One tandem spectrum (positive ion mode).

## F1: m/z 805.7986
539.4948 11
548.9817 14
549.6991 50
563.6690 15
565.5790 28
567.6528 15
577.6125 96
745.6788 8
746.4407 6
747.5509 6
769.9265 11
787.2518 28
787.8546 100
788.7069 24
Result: Ion formula probably C53H105O4+. Another ion of the same compound would help confirm this. RT 30.5 min.

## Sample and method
Source given for the study: soil microbial community
Instrument: LTQ Orbitrap Velos Pro
Time: 90 min after wet-up
Treatment: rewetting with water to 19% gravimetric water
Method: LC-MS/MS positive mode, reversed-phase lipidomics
Material: arid grassland soil
Project: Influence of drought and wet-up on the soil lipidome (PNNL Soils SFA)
Tags: soil lipidomics, drought, wet-up
